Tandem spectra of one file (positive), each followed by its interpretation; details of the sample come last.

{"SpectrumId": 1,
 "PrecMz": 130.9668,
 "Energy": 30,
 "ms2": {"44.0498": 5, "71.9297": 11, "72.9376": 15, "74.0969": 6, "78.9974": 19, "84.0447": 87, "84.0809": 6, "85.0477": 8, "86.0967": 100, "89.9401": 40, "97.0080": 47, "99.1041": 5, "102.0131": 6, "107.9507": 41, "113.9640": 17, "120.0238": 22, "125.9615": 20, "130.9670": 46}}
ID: Unknown. Observed at 2.8 min.

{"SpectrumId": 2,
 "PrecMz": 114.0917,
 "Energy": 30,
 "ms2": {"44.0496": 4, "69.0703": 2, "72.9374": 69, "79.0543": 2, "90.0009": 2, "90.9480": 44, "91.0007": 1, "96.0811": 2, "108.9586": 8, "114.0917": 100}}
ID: Tentative composition C6H12NO+. The spectrum may be mixed. Observed at 2.8 min.

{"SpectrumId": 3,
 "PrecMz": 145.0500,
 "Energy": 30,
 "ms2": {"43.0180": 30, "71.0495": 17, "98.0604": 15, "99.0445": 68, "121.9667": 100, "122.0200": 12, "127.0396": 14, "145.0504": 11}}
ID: Losses from the precursor: H2O to 127.0396, CH2O2 to 99.0445, C2H2O3 to 71.0495. Assigned ions: 99.0445 C5H7O2+, 43.0180 C2H3O+. Composition C6H9O4+; not identified further. Confidence 1.00. Observed at 2.8 min.

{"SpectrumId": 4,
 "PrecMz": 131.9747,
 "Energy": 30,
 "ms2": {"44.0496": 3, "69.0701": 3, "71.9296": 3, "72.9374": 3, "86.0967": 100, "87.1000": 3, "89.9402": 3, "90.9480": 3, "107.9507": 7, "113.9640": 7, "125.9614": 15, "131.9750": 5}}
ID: Likely iron adduct ion: FeC2H6NO2+. This scan alone may not settle the call. Confidence 0.95. The spectrum may be mixed. Observed at 2.9 min.

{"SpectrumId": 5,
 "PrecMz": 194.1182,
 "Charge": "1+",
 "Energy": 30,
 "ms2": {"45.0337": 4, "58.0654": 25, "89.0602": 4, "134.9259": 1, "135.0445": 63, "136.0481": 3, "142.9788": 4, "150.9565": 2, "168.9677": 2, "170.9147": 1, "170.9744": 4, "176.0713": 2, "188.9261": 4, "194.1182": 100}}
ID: Losses from the precursor: C3H9N to 135.0445. Assigned ions: 135.0445 C8H7O2+, 58.0654 C3H8N+, 45.0337 C2H5O+. [M]+ of C11H16NO2; best candidate, uncertain: (4-carboxyphenyl)methyl-trimethylazanium, C[N+](C)(C)Cc1ccc(C(=O)O)cc1. Confidence 0.55. Observed at 2.8 min.
Ranked candidates for C11H16NO2 [M]+: (4-carboxyphenyl)methyl-trimethylazanium, C[N+](C)(C)Cc1ccc(C(=O)O)cc1, p=55%; (3-carboxyphenyl)methyl-trimethylazanium, C[N+](C)(C)Cc1cccc(C(=O)O)c1, p=6%; none of these, p=39%

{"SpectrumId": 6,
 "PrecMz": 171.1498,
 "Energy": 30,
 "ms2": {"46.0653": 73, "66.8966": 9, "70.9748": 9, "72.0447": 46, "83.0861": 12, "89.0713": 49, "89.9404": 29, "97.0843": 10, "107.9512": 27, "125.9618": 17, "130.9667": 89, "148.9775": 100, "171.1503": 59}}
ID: Main product ions: 89.0713 C3H9N2O+, 83.0861 C6H11+, 72.0447 C3H6NO+, 46.0653 C2H8N+. Tentative composition C9H19N2O+. Some main peaks are unassigned, so the spectrum may be mixed. Observed at 2.8 min.

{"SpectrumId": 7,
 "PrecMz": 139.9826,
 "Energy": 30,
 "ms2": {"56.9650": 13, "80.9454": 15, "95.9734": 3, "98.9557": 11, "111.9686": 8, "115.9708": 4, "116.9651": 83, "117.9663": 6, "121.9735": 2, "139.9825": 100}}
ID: Reads as inorganic or metal-containing ion. Confidence 0.80. Observed at 2.8 min.

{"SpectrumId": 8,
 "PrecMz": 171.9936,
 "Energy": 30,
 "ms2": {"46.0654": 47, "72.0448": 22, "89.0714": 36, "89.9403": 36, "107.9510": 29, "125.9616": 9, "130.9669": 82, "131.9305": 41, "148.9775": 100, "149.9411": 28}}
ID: Reads as inorganic or metal-containing ion. Confidence 0.80. Observed at 2.8 min.

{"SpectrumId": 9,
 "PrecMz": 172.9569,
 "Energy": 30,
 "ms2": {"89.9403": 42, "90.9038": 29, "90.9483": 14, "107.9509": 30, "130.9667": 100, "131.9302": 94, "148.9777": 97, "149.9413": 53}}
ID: Reads as inorganic or metal-containing ion. Confidence 0.80. The spectrum may be mixed. Observed at 2.8 min.

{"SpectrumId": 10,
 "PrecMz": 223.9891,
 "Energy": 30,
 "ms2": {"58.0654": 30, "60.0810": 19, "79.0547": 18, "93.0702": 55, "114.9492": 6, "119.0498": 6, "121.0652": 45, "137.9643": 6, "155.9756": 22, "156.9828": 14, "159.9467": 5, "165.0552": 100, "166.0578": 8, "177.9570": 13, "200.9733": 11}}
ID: No confident match or formula. The spectrum may be mixed. Observed at 2.8 min.

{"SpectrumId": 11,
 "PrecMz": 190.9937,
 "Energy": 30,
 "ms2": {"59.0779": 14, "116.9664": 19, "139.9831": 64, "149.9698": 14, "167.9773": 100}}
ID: Reads as inorganic or metal-containing ion. Confidence 0.80. Observed at 2.8 min.

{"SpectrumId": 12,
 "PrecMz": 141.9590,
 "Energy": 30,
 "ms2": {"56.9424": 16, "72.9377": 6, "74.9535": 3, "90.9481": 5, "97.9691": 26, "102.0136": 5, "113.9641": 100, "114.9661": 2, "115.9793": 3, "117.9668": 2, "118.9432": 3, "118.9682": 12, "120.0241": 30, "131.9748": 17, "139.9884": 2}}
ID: Reads as inorganic or metal-containing ion. Confidence 0.80. Observed at 2.8 min.

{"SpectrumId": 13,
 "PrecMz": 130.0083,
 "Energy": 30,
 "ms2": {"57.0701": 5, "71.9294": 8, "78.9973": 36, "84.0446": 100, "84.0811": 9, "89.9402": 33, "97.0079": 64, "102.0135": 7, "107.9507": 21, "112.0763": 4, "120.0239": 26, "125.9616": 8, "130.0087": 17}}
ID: Likely aluminium adduct ion: AlC3H5NO3+. Confidence 0.52. The spectrum may be mixed. Observed at 2.9 min.

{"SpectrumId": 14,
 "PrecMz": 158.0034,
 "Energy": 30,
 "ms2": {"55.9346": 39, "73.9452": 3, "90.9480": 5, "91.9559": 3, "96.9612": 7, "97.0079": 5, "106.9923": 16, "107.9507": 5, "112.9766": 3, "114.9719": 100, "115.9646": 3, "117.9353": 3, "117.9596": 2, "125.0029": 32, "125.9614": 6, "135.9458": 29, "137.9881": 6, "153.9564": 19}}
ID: Reads as inorganic or metal-containing ion. Confidence 0.80. Observed at 2.8 min.

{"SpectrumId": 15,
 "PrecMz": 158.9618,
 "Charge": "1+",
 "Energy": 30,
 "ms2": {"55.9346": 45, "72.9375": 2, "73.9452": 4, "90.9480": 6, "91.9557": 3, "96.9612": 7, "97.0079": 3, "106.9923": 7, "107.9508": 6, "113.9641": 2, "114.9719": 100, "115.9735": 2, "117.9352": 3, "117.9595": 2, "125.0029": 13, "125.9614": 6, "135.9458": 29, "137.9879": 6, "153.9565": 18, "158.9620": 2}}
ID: Reads as inorganic or metal-containing ion. Confidence 0.80. Observed at 2.8 min.

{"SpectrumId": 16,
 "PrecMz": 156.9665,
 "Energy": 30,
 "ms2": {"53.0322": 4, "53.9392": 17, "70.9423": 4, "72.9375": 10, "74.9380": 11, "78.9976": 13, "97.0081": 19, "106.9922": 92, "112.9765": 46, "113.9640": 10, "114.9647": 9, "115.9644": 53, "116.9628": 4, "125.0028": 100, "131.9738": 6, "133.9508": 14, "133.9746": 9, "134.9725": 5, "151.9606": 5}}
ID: Reads as inorganic or metal-containing ion. Confidence 0.80. Observed at 2.8 min.

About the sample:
Sample origin: Acinetobacter johnsonii
MS platform: Thermo Orbitrap Exploris 120
Method: positive ion mode
Treatment: psychrophilic isolate inoculated, 6.5 C for 10 days
Strain: isolate F22
Group: psychrophile
Material: sterilized milk culture
This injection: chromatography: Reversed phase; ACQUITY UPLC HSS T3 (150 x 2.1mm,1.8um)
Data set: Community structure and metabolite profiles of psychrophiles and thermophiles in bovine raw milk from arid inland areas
